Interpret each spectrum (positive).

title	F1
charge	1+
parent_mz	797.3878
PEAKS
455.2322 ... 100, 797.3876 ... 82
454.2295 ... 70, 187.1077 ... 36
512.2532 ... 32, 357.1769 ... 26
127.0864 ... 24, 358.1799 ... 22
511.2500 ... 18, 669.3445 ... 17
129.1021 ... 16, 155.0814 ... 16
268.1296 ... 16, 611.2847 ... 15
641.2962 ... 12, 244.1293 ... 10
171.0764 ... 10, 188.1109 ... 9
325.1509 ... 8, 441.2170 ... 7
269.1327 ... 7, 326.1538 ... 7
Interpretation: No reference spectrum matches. No confident formula. Small ions: 171.0764 C7H11N2O3+, 129.1021 C6H13N2O+. RT = 2.3 min

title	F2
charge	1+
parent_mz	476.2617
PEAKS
70.0650 ... 100 C4H8N+, 329.1929 ... 69 C13H25N6O4+
476.2603 ... 61 precursor, 127.0865 ... 49
175.1189 ... 20 C6H15N4O2+, 155.0813 ... 16
294.1562 ... 15 C13H20N5O3+, 237.1345 ... 11 C11H17N4O2+
305.1607 ... 11 C15H21N4O3+, 152.0817 ... 11 C7H10N3O+
311.1825 ... 10 C13H23N6O3+, 312.1666 ... 9 C13H22N5O4+
86.0962 ... 8 C5H12N+, 112.0868 ... 7 C5H10N3+
266.1608 ... 7 C12H20N5O2+, 86.0599 ... 6 C4H8NO+
115.0864 ... 6 C5H11N2O+, 225.0982 ... 6 C9H13N4O3+
197.1030 ... 5 C8H13N4O2+, 263.1388 ... 5 C14H19N2O3+
113.0708 ... 5 C5H9N2O+, 129.1020 ... 5 C6H13N2O+
Interpretation: Likely formula C22H33N7O5 ([M+H]+, ion C22H34N7O5+). Likely class: Polypeptides. RT = 2.2 min

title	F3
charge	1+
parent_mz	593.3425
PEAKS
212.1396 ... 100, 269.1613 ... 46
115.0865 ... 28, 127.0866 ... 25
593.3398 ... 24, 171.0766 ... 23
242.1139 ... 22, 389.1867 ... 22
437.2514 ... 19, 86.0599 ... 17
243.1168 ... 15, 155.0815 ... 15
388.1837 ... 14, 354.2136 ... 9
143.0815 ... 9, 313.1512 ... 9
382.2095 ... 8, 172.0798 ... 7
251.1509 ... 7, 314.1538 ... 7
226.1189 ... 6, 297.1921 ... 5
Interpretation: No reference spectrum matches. No confident formula. Small ions: 171.0766 C7H11N2O3+, 143.0815 C6H11N2O2+, 115.0865 C5H11N2O+, 86.0599 C4H8NO+. RT = 2.3 min

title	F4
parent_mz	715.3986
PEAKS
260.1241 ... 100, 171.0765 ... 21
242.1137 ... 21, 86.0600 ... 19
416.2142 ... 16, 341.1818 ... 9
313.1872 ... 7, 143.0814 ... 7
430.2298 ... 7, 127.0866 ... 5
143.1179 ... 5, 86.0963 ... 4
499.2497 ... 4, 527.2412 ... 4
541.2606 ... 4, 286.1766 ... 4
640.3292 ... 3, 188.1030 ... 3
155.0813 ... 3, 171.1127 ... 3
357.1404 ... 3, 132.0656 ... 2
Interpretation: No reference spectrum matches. No confident formula. Small ions: 171.0765 C7H11N2O3+, 143.0814 C6H11N2O2+, 86.0600 C4H8NO+. RT = 2.3 min

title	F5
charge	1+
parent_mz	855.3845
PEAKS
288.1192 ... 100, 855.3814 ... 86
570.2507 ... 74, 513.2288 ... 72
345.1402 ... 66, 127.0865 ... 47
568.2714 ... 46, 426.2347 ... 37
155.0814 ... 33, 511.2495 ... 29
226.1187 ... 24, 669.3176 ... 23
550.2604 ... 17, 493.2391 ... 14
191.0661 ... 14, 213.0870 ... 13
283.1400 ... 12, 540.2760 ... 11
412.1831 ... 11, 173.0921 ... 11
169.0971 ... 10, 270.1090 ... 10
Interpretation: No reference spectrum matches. No confident formula. Small ions: 173.0921 C7H13N2O3+, 169.0971 C8H13N2O2+. RT = 2.3 min

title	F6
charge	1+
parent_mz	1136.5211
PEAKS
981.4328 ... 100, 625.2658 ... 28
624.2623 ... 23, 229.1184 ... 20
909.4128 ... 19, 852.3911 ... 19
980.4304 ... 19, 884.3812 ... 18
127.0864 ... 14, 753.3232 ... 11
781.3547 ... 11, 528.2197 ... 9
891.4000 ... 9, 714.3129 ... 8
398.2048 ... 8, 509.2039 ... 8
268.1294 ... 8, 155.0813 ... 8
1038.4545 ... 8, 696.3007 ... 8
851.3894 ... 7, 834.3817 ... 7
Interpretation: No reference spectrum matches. No confident formula. RT = 2.3 min

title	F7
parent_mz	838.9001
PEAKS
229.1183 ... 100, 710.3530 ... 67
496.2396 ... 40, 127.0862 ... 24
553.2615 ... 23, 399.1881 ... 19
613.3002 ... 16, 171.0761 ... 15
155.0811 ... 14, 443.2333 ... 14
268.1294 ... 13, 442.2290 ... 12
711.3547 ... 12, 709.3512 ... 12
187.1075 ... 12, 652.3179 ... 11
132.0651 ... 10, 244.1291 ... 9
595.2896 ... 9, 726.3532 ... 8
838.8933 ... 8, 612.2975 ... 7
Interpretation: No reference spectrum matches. No confident formula. Small ions: 171.0761 C7H11N2O3+, 132.0651 C5H10NO3+. RT = 2.2 min

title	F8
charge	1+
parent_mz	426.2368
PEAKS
127.0867 ... 100, 70.0652 ... 64 C4H8N+
155.0816 ... 59, 173.0925 ... 52 C7H13N2O3+
72.0808 ... 24 C4H10N+, 116.0707 ... 23 C5H10NO2+
311.1721 ... 19 C14H23N4O4+, 254.1505 ... 18 C12H20N3O3+
236.1400 ... 14 C12H18N3O2+, 169.1339 ... 14 C9H17N2O+
226.1557 ... 10 C11H20N3O2+, 283.1772 ... 9 C13H23N4O3+
426.2357 ... 9 precursor, 212.1036 ... 5 C9H14N3O3+
197.1288 ... 2, 272.1613 ... 2
208.1451 ... 2
Interpretation: Likely CC(C)C(NC(=O)C1CCCN1C(=O)CN)C(=O)NCC(=O)N1CCCC1C(=O)O or a close isomer (C19H31N5O6, [M+H]+). Likely class: Polypeptides. RT = 2.2 min.
Structure candidates for C19H31N5O6 [M+H]+, most likely first: CC(C)C(NC(=O)C1CCCN1C(=O)CN)C(=O)NCC(=O)N1CCCC1C(=O)O (74%); something else (26%)

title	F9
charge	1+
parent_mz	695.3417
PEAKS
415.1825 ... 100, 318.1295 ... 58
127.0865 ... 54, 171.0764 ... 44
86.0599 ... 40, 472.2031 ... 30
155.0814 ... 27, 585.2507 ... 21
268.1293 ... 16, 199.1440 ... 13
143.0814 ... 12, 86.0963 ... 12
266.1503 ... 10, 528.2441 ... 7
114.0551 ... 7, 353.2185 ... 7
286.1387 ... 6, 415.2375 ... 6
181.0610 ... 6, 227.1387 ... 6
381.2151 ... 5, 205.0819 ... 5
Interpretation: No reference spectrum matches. No confident formula. Small ions: 171.0764 C7H11N2O3+, 143.0814 C6H11N2O2+, 114.0551 C5H8NO2+, 86.0963 C5H12N+, 86.0599 C4H8NO+. RT = 2.3 min

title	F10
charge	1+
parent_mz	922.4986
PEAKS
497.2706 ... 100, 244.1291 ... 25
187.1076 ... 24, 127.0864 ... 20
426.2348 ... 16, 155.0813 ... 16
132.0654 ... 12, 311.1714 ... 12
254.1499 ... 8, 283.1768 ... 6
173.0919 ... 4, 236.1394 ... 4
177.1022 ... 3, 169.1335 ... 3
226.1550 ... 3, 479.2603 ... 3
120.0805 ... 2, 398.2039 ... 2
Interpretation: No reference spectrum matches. No confident formula. Small ions: 132.0654 C5H10NO3+. RT = 2.3 min

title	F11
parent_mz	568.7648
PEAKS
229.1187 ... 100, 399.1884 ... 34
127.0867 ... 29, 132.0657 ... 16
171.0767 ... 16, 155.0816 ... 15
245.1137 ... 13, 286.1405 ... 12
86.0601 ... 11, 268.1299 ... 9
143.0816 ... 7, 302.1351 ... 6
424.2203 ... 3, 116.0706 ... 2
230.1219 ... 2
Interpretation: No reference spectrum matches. No confident formula. Small ions: 171.0767 C7H11N2O3+, 143.0816 C6H11N2O2+, 132.0657 C5H10NO3+, 86.0601 C4H8NO+. RT = 2.3 min

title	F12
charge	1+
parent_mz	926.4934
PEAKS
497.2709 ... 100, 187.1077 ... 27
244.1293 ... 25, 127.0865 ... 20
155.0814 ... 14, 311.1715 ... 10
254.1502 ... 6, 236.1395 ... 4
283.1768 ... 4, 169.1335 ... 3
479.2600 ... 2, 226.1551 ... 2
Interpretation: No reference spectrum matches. No confident formula. RT = 2.3 min

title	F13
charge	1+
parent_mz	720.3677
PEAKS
127.0885 ... 100, 412.2273 ... 61 C12H30N9O7+
155.0839 ... 57, 566.3046 ... 50 C24H40N9O7+
534.2773 ... 46, 477.2548 ... 45 C20H37N4O9+
187.1110 ... 29 C13H15O+, 244.1335 ... 28 C15H18NO2+
380.2008 ... 27, 252.1388 ... 23 C17H18NO+
309.1618 ... 16 C8H21N8O5+, 323.1775 ... 16 C9H23N8O5+
234.1281 ... 16 C17H16N+, 226.1228 ... 15 C15H16NO+
663.3580 ... 14 C31H49N7O9+•, 295.1823 ... 9
406.2170 ... 9, 469.2495 ... 9
449.2603 ... 8, 283.1457 ... 8
437.2238 ... 7, 516.2672 ... 7
Interpretation: Likely formula C32H49N9O10 ([M+H]+, ion C32H50N9O10+). RT = 2.3 min.
Structure candidates for C32H49N9O10 [M+H]+, most likely first: CC(NC(=O)C1CCCN1C(=O)CNC(=O)C(C)NC(=O)C1CCCN1C(=O)CNC(=O)C1CCCN1C(=O)C1CCCN1C(=O)CN)C(=O)O (in silico) (17%); something else (83%)

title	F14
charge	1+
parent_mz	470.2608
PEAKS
187.1080 ... 100 C8H15N2O3+, 70.0651 ... 43 C4H8N+
357.1772 ... 32 C15H25N4O6+, 244.1296 ... 31 C10H18N3O4+
86.0601 ... 25 C4H8NO+, 127.0867 ... 24
155.0816 ... 15, 470.2630 ... 13 precursor
199.1444 ... 13 C10H19N2O2+, 86.0964 ... 13 C5H12N+
171.0767 ... 12 C7H11N2O3+, 227.1395 ... 12 C11H19N2O3+
114.0550 ... 5 C5H8NO2+, 143.0816 ... 5 C6H11N2O2+
215.1394 ... 3, 142.0501 ... 3
183.1495 ... 2, 367.1614 ... 2
268.1300 ... 2, 284.1614 ... 2
Interpretation: Likely formula C21H35N5O7 ([M+H]+, ion C21H36N5O7+). RT = 2.2 min

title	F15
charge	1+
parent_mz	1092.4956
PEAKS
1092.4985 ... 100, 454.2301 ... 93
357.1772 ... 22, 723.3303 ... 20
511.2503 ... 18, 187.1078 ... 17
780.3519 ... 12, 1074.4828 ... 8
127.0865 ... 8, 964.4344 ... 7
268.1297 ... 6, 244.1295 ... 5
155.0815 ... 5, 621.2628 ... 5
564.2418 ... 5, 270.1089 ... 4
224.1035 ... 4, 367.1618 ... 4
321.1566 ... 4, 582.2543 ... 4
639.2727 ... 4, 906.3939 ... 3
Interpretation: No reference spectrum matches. No confident formula. RT = 2.3 min

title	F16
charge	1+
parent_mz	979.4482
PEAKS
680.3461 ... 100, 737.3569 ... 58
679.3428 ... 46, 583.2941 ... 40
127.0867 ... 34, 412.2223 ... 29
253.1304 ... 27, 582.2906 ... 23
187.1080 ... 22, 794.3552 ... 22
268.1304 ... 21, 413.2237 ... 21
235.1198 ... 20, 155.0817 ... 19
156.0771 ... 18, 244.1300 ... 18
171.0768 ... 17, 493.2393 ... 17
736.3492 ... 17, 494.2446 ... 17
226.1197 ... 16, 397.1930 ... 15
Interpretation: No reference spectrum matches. No confident formula. Small ions: 171.0768 C7H11N2O3+, 156.0771 C6H10N3O2+. RT = 2.3 min

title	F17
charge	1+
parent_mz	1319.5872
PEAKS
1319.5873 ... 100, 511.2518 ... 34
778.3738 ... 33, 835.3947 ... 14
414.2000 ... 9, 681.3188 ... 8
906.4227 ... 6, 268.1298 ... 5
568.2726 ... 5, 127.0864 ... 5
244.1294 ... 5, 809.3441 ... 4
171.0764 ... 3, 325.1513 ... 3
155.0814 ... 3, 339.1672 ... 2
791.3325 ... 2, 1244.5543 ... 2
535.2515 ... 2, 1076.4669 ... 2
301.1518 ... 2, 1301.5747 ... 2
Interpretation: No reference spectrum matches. No confident formula. Small ions: 171.0764 C7H11N2O3+. RT = 2.2 min

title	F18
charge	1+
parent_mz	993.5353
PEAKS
497.2705 ... 100, 498.2732 ... 100
187.1075 ... 40 C8H15N2O3+, 244.1290 ... 36 C10H18N3O4+
127.0864 ... 29, 155.0813 ... 21
311.1715 ... 13, 245.1322 ... 9
188.1108 ... 9, 254.1499 ... 8 C12H20N3O3+
236.1392 ... 6 C12H18N3O2+, 312.1743 ... 6
569.2916 ... 5, 283.1767 ... 5 C13H23N4O3+
156.0847 ... 4, 128.0898 ... 4
169.1334 ... 4, 535.2488 ... 3
480.2600 ... 3, 284.1795 ... 3
479.2593 ... 3, 408.2236 ... 3
Interpretation: Likely formula C22H36N6O7 ([2M+H]+, ion C44H73N12O14+). Another ion of the same compound would help confirm this. RT = 2.3 min

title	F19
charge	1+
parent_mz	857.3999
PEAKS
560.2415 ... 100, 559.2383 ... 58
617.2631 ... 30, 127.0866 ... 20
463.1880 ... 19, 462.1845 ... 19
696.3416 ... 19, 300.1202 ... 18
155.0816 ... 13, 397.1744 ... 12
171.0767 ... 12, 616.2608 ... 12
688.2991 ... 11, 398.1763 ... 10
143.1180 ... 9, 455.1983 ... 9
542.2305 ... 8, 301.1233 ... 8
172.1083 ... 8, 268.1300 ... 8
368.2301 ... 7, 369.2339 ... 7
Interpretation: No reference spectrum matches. No confident formula. Small ions: 172.1083 C7H14N3O2+, 171.0767 C7H11N2O3+, 143.1180 C7H15N2O+. RT = 2.3 min

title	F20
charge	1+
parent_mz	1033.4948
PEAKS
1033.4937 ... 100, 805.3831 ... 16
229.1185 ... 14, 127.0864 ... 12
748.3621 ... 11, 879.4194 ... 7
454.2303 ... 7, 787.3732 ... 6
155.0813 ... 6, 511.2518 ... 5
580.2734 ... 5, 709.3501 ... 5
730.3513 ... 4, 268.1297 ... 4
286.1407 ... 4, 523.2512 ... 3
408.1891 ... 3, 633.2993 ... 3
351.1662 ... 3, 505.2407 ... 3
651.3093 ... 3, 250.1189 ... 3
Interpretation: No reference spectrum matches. No confident formula. RT = 2.3 min

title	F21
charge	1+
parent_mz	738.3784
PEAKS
495.2657 ... 100, 127.0886 ... 62
396.1960 ... 51, 552.2884 ... 42
187.1110 ... 29 C13H15O+, 467.2699 ... 28
155.0840 ... 23, 242.1180 ... 22 C15H16NO2+
339.1728 ... 19 C9H23N8O6+, 268.1343 ... 18 C17H18NO2+
368.2002 ... 15, 244.1336 ... 14 C15H18NO2+
171.0794 ... 14 C10H9N3+•, 181.1366 ... 13
325.1566 ... 12 C22H19N3+•, 311.1779 ... 12 C8H23N8O5+
313.1931 ... 12 C8H25N8O5+, 584.3164 ... 11
453.2176 ... 11, 299.1413 ... 11
398.2115 ... 11, 477.2548 ... 11 C20H37N4O9+
Interpretation: Best ion formula, uncertain: C32H52N9O11+. Another ion of the same compound would help confirm this. RT = 2.3 min

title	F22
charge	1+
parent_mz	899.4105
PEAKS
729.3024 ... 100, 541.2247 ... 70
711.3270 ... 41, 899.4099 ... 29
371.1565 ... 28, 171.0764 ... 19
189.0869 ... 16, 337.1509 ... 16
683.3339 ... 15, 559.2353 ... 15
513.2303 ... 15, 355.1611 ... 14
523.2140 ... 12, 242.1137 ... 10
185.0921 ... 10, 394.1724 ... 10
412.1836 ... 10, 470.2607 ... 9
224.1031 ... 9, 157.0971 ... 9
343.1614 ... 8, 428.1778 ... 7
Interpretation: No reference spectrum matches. No confident formula. Small ions: 171.0764 C7H11N2O3+, 157.0971 C7H13N2O2+. RT = 2.2 min

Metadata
Species: Burkholderia
Instrument: Orbitrap ID-X
Preparation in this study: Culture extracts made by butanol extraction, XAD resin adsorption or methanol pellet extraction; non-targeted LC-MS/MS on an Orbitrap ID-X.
Sample: medium: 2S4G; extract: XAD resin; method: Orbitrap ID-X LC-MS/MS
Study: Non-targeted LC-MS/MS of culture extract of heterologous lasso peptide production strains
